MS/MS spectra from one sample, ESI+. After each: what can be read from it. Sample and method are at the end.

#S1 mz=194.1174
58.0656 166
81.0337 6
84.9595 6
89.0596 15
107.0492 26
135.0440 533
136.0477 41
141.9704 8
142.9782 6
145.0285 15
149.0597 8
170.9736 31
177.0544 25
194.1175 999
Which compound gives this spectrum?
Tentatively (4-carboxyphenyl)methyl-trimethylazanium, C[N+](C)(C)Cc1ccc(C(=O)O)cc1 (C11H16NO2, [M]+). Estimated probability 0.57. It comes off at 61 s.
Peaks: 194.1175: C11H16NO2+ precursor; 135.0440: C8H7O2+ loss of C3H9N; 107.0492: C7H7O+ loss of C4H9NO; 58.0656: C3H8N+
Structure candidates for C11H16NO2 [M]+, most likely first: (4-carboxyphenyl)methyl-trimethylazanium, C[N+](C)(C)Cc1ccc(C(=O)O)cc1, p=0.57; (3-carboxyphenyl)methyl-trimethylazanium, C[N+](C)(C)Cc1cccc(C(=O)O)c1, p=0.06; other, p=0.37

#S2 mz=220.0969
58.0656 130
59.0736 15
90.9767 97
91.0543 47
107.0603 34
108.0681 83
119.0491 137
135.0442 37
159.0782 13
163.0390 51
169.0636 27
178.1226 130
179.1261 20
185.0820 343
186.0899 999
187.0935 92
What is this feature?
Tentative composition C12H14NO3+. Another ion of the same compound would help confirm this. It comes off at 64 s.

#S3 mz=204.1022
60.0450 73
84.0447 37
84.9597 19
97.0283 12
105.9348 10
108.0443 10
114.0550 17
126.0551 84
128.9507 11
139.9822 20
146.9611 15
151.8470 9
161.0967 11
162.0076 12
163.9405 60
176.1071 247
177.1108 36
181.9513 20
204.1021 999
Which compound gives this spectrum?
The ion is C12H14NO2+. A better scan would help confirm this. Estimated probability 0.94. It comes off at 87 s.
Peaks: 204.1021: C12H14NO2+ precursor; 176.1071: C11H14NO+ loss of CO; 161.0967: C11H13O+ loss of HNCO; 126.0551: C6H8NO2+ loss of C6H6; 114.0550: C5H8NO2+ loss of C7H6; 97.0283: C5H5O2+; 84.0447: C4H6NO+; 60.0450: C2H6NO+

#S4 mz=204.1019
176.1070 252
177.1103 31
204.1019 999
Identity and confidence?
Tentative composition C12H14NO2+. Estimated probability 0.87. It comes off at 66 s.
Peaks: 204.1019: C12H14NO2+ precursor; 176.1070: C11H14NO+ loss of CO

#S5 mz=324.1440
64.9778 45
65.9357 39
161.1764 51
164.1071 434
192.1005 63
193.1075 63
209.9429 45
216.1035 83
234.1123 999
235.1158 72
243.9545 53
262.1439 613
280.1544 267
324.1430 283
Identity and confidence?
Tentative composition C16H22NO6+. Estimated probability 0.63. It comes off at 53 s.
Peaks: 324.1430: C16H22NO6+ precursor; 280.1544: C15H22NO4+ loss of CO2; 262.1439: C15H20NO3+ loss of CH2O3; 234.1123: C13H16NO3+ loss of C3H6O3; 216.1035: C13H14NO2+; 193.1075: C8H17O5+; 164.1071: C10H14NO+

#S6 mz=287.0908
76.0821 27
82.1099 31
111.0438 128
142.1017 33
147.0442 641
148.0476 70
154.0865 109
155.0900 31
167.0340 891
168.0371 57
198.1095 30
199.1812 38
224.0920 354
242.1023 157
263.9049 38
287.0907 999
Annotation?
[M+H]+ of C16H14O5; a weak lead is Sakuranetin, COc1cc(O)c2c(c1)OC(c1ccc(O)cc1)CC2=O or something close to it. Likely class: Flavonoids. Estimated probability 0.63. It comes off at 55 s.
Peaks: 287.0907: C16H15O5+ precursor; 167.0340: C8H7O4+; 147.0442: C9H7O2+; 111.0438: C6H7O2+
Structure candidates for C16H14O5 [M+H]+, most likely first: Sakuranetin, COc1cc(O)c2c(c1)OC(c1ccc(O)cc1)CC2=O, p=0.34; COc1cc(O)c2c(c1)C(=O)CC(c1ccc(O)cc1)O2, p=0.04; Poriol, Cc1c(O)cc2c(c1O)C(=O)CC(c1ccc(O)cc1)O2, p=0.04; other, p=0.58

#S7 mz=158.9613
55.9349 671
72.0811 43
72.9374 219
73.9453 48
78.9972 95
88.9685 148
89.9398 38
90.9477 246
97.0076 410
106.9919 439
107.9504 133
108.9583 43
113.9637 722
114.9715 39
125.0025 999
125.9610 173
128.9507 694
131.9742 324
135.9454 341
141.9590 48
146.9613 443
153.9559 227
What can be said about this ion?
Likely inorganic or metal-containing ion. Estimated probability 0.80. It comes off at 77 s.

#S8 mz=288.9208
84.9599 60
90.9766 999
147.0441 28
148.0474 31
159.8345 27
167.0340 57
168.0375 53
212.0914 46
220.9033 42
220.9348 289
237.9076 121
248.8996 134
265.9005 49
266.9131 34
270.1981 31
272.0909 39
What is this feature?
Likely inorganic or metal-containing ion. Estimated probability 0.80. It comes off at 49 s.

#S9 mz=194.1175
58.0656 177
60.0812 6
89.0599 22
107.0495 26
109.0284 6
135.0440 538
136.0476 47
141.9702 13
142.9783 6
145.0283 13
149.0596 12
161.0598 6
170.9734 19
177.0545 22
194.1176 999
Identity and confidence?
[M]+ of C11H16NO2; a weak lead is (4-carboxyphenyl)methyl-trimethylazanium, C[N+](C)(C)Cc1ccc(C(=O)O)cc1 or something close to it. Estimated probability 0.52. It comes off at 91 s.
Peaks: 194.1176: C11H16NO2+ precursor; 135.0440: C8H7O2+ loss of C3H9N; 107.0495: C7H7O+ loss of C4H9NO; 58.0656: C3H8N+
Structure candidates for C11H16NO2 [M]+, most likely first: (4-carboxyphenyl)methyl-trimethylazanium, C[N+](C)(C)Cc1ccc(C(=O)O)cc1, p=0.34; (3-carboxyphenyl)methyl-trimethylazanium, C[N+](C)(C)Cc1cccc(C(=O)O)c1, p=0.06; other, p=0.60

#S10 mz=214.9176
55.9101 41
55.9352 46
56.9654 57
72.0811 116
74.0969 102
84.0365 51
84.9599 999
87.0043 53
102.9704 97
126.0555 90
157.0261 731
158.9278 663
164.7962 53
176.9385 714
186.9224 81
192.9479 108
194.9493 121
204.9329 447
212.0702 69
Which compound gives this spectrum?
Likely inorganic or metal-containing ion. Estimated probability 0.80. It comes off at 69 s.

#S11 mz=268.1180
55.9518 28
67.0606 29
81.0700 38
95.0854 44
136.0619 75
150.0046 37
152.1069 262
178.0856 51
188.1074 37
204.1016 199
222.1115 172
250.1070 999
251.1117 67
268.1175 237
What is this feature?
Ion C13H18NO5+, likely [M+H]+ of C13H17NO5; structure open. Estimated probability 0.89. It comes off at 51 s.
Peaks: 268.1175: C13H18NO5+ precursor; 250.1070: C13H16NO4+ loss of H2O; 222.1115: C12H16NO3+ loss of CH2O2; 204.1016: C12H14NO2+ loss of CH2O2 + H2O; 178.0856: C10H12NO2+ loss of C3H6O3; 152.1069: C9H14NO+; 95.0854: C7H11+

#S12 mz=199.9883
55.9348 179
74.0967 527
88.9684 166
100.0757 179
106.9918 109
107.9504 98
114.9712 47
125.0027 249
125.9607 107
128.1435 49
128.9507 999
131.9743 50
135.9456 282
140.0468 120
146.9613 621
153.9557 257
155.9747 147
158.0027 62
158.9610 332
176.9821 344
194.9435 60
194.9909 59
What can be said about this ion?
Likely inorganic or metal-containing ion. Estimated probability 0.80. It comes off at 64 s.

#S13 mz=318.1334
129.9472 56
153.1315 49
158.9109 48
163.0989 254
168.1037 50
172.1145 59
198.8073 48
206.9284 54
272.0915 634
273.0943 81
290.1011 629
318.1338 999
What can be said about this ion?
Ion C17H20NO5+, likely [M+H]+ of C17H19NO5; structure open. Estimated probability 0.84. It comes off at 56 s.
Peaks: 318.1338: C17H20NO5+ precursor; 290.1011: C15H16NO5+ loss of C2H4; 272.0915: C15H14NO4+ loss of C2H6O; 163.0989: C10H13NO+•

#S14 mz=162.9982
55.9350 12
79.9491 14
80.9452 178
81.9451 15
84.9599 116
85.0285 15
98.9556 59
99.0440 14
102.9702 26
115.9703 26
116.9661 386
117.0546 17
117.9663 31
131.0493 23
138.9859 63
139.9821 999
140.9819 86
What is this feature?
Likely inorganic or metal-containing ion. Estimated probability 0.80. It comes off at 79 s.

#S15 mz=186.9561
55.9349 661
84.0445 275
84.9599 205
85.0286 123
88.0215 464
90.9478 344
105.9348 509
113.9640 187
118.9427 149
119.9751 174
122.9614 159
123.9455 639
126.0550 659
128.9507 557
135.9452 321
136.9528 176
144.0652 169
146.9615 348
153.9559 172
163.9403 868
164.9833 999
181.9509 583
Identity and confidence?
Likely inorganic or metal-containing ion. Estimated probability 0.80. It comes off at 68 s.

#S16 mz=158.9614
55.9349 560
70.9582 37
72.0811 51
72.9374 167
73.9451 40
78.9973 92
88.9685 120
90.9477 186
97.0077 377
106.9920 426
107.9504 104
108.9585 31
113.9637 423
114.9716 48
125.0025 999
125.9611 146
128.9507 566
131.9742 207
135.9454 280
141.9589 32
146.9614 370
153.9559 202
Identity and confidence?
Likely inorganic or metal-containing ion. Estimated probability 0.80. It comes off at 97 s.

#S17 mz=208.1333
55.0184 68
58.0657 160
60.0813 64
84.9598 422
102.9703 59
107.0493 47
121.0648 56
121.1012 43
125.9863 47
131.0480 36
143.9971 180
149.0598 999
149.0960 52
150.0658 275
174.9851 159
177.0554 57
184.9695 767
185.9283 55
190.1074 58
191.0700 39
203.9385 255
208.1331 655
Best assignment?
Tentative composition C12H18NO2+. Some main peaks are unassigned, so the spectrum may be mixed. It comes off at 84 s.

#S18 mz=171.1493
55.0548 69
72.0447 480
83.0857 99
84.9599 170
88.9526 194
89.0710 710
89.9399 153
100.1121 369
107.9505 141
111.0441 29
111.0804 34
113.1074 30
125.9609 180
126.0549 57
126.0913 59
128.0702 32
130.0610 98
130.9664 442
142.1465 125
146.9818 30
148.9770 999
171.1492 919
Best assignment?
Tentative composition C9H19N2O+. It comes off at 67 s.

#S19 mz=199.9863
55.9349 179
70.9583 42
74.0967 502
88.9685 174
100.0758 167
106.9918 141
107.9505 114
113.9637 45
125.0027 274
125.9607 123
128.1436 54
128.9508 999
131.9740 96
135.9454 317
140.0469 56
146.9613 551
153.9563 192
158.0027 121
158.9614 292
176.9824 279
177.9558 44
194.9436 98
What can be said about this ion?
Likely inorganic or metal-containing ion. Estimated probability 0.80. It comes off at 86 s.

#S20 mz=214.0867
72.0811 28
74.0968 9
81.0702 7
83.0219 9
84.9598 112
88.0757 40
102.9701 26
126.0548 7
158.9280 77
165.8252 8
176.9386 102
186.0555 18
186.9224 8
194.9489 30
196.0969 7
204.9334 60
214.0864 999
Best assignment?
Neutral losses: C2H4 to 186.0555. Small ions: 88.0757 C4H10NO+, 81.0702 C6H9+, 74.0968 C4H12N+, 72.0811 C4H10N+. It comes off at 83 s.

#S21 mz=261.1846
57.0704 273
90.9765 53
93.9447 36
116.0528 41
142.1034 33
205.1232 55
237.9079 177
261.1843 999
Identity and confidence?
The ion is C17H25O2+. A better scan would help confirm this. It comes off at 69 s.

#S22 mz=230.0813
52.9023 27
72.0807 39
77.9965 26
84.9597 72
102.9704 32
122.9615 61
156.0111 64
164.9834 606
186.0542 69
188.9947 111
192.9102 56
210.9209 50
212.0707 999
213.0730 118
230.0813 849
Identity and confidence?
Tentative composition C13H12NO3+. A better scan would help confirm this. Estimated probability 0.73. It comes off at 81 s.
Peaks: 230.0813: C13H12NO3+ precursor; 212.0707: C13H10NO2+ loss of H2O; 186.0542: C11H8NO2+ loss of C2H4O

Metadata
Sample origin: Mus musculus
MS platform: Q Exactive
Preparation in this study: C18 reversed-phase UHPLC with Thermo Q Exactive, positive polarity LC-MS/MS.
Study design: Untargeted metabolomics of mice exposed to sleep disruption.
Run type: standard
Material: standard mix
Method: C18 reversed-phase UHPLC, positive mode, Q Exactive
Strain: C57BL/6N
Dataset: ONR MouseStudy
Keywords: Sleep disruption
